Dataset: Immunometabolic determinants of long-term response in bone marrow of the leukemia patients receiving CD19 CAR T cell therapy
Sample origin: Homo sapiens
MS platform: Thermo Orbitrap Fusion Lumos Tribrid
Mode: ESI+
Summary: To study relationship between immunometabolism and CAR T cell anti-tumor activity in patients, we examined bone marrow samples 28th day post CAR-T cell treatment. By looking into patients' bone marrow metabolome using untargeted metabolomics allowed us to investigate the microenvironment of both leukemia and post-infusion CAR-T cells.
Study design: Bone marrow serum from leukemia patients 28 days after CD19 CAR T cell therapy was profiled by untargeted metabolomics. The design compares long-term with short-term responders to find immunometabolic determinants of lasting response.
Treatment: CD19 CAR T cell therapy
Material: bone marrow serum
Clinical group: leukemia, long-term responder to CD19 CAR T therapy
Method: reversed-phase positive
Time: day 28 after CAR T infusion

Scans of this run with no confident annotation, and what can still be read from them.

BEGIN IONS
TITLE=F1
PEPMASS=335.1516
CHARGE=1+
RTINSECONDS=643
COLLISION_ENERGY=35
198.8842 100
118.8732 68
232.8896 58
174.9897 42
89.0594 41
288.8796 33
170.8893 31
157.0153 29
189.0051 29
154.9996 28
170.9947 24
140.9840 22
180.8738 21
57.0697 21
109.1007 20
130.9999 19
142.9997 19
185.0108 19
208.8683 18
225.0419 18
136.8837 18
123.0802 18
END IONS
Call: Likely nickel adduct ion: NiC18H29O2+. A better scan would help confirm this.

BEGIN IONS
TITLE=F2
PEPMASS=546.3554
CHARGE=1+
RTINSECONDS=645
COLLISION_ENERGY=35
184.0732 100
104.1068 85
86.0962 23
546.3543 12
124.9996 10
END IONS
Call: Probably LPC 20:3, C28H52NO7P, as [M+H]+.
Annotated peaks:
- 546.3543 precursor
- 184.0732 C5H15NO4P+
- 124.9996 C2H6O4P+
- 104.1068 C5H14NO+
- 86.0962 C5H12N+

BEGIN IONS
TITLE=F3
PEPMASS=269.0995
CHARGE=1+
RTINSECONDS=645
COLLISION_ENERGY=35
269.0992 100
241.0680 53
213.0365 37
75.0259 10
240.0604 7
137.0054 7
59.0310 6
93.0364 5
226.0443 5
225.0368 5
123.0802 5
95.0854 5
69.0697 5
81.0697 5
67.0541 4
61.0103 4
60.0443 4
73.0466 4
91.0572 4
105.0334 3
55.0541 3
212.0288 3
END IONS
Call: Likely 2,4-Diethyl-thioxanthen-9-one, CCc1cc(CC)c2sc3ccccc3c(=O)c2c1 (C17H16OS, [M+H]+).
Annotated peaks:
- 269.0992 precursor
- 241.0680 C15H13OS+ (C2H4 lost)
- 240.0604 C15H12OS+•
- 225.0368 C14H9OS+ (C3H8 lost)
- 213.0365 C13H9OS+ (C4H8 lost)
- 137.0054 C7H5OS+ (C10H12 lost)
- 123.0802 C8H11O+ (C9H6S lost)
- 105.0334 C7H5O+ (C10H12S lost)
- 95.0854 C7H11+ (C10H6OS lost)
- 93.0364 C3H9OS+ (C14H8 lost)
- 81.0697 C6H9+ (C11H8OS lost)
- 75.0259 C3H7S+ (C14H10O lost)
- 69.0697 C5H9+
- 67.0541 C5H7+
- 61.0103 C2H5S+
- 55.0541 C4H7+
Candidates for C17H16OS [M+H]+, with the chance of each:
- 2,4-Diethyl-thioxanthen-9-one, CCc1cc(CC)c2sc3ccccc3c(=O)c2c1, p=0.74
- something else, p=0.26

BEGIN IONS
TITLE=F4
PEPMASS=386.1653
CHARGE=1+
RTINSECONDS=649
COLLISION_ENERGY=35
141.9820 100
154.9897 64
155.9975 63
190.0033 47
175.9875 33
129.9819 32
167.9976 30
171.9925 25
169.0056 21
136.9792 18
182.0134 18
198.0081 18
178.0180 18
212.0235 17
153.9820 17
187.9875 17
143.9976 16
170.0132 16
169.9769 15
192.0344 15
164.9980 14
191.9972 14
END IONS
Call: Likely iron adduct ion: FeC14H36NO5S+.

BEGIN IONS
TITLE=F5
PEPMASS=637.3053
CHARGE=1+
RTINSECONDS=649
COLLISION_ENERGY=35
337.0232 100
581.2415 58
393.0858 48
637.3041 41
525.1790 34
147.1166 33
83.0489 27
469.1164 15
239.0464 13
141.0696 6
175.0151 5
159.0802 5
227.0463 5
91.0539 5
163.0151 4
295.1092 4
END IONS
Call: Tentatively CC(C)(C)c1ccc(OP2(=O)OCC3(CO2)COP(=O)(Oc2ccc(C(C)(C)C)cc2C(C)(C)C)OC3)c(C(C)(C)C)c1 (C33H50O8P2, [M+H]+).
Annotated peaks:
- 637.3041 precursor
- 581.2415 C29H43O8P2+ (C4H8 lost)
- 525.1790 C25H35O8P2+ (C8H16 lost)
- 469.1164 C21H27O8P2+ (C12H24 lost)
- 393.0858 C15H23O8P2+
- 337.0232 C11H15O8P2+
- 295.1092 C15H20O4P+
- 239.0464 C11H12O4P+
- 227.0463 C10H12O4P+
- 175.0151 C6H8O4P+
- 163.0151 C5H8O4P+
- 159.0802 C11H11O+
- 147.1166 C11H15+
- 141.0696 C11H9+
- 91.0539 C7H7+
- 83.0489 C5H7O+
Candidates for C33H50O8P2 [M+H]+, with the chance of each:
- CC(C)(C)c1ccc(OP2(=O)OCC3(CO2)COP(=O)(Oc2ccc(C(C)(C)C)cc2C(C)(C)C)OC3)c(C(C)(C)C)c1, p=0.63
- something else, p=0.37

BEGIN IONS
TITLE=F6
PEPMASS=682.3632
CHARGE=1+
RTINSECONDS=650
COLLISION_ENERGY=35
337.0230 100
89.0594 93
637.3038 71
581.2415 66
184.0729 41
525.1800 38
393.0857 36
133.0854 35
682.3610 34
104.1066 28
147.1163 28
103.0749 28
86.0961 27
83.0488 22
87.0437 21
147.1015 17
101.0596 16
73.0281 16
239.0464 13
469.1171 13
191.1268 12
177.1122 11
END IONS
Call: Tentative formulas, best first: C35H58NO8P2+ (score 0.61, explains 100%). If C35H58NO8P2+: fragments: 637.3038 C33H51O8P2+, 581.2415 C29H43O8P2+, 525.1800 C25H35O8P2+, 469.1171 C21H27O8P2+, 393.0857 C15H23O8P2+, 337.0230 C11H15O8P2+, 239.0464 C11H12O4P+, 191.1268 C9H19O4+, 184.0729 C5H15NO4P+, 147.1163 C11H15+, 147.1015 C7H15O3+, 104.1066 C5H14NO+, 103.0749 C5H11O2+, 101.0596 C5H9O2+, 87.0437 C4H7O2+, 86.0961 C5H12N+, 83.0488 C5H7O+, 73.0281 C3H5O2+. Neutral losses: C2H7N to 637.3038.

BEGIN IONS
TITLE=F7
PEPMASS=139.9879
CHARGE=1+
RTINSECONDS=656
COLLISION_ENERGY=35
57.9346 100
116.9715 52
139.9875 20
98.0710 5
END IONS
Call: Reads as inorganic or metal-containing ion.

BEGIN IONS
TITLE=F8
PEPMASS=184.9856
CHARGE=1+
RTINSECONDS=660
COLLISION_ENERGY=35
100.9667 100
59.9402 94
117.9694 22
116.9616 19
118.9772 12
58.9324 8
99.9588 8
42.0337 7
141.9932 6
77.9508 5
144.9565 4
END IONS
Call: Reads as inorganic or metal-containing ion.

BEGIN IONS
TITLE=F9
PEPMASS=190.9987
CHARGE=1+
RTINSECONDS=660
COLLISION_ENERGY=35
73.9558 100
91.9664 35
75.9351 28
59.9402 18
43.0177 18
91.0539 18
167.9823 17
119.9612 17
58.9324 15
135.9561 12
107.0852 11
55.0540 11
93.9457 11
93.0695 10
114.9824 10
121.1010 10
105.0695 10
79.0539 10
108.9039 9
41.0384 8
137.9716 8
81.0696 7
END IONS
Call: Reads as inorganic or metal-containing ion.

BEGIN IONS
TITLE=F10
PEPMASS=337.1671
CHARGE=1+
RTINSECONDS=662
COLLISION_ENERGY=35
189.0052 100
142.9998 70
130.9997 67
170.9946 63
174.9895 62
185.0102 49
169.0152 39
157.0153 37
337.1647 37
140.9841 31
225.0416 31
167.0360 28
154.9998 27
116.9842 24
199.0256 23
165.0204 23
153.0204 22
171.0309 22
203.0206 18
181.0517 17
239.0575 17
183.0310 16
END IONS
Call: Likely nickel adduct ion: NiC18H31O2+.

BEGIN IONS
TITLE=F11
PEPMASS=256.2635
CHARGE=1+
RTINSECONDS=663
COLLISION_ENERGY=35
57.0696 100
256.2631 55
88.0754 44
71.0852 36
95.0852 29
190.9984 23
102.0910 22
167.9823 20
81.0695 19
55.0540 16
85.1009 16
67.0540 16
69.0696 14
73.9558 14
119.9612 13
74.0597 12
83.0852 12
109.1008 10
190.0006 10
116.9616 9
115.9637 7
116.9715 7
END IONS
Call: Tentatively Palmitamide, CCCCCCCCCCCCCCCC(N)=O or a related isomer (C16H33NO, [M+H]+). A better scan would help confirm this.
Annotated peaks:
- 256.2631 precursor
- 109.1008 C8H13+ (C8H21NO lost)
- 102.0910 C5H12NO+ (C11H22 lost)
- 95.0852 C7H11+ (C9H23NO lost)
- 88.0754 C4H10NO+ (C12H24 lost)
- 85.1009 C6H13+ (C10H21NO lost)
- 83.0852 C6H11+ (C10H23NO lost)
- 81.0695 C6H9+ (C10H25NO lost)
- 74.0597 C3H8NO+ (C13H26 lost)
- 71.0852 C5H11+ (C11H23NO lost)
- 69.0696 C5H9+ (C11H25NO lost)
- 67.0540 C5H7+ (C11H27NO lost)
- 57.0696 C4H9+ (C12H25NO lost)
- 55.0540 C4H7+
Candidates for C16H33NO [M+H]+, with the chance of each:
- Palmitamide, CCCCCCCCCCCCCCCC(N)=O, p=0.68
- something else, p=0.32

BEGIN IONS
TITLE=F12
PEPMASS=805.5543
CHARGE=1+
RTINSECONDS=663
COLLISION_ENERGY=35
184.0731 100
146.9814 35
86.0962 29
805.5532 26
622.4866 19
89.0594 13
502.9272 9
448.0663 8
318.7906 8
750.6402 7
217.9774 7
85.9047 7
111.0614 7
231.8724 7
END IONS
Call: Tentatively the lipid PC 38:7 (C46H78NO8P, [M+H]+). The selected precursor is its M+1 isotope peak.

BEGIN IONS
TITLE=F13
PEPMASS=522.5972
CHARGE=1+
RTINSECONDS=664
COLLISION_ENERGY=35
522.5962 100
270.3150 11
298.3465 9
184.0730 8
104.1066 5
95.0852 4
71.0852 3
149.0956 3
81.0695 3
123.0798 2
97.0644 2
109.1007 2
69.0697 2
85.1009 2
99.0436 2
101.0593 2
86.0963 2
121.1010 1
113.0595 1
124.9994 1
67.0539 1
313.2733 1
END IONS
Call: Not annotated.

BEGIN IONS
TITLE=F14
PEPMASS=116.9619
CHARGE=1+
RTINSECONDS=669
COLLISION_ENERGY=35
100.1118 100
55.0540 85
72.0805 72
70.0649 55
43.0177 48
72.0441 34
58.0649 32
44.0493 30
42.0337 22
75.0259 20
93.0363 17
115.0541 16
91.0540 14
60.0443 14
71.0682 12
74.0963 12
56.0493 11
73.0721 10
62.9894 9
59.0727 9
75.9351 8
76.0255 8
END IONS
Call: No annotation.

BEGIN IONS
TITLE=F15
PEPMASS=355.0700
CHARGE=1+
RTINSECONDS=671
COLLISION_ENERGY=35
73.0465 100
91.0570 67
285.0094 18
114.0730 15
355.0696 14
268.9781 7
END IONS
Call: Reads as siloxane background ion.
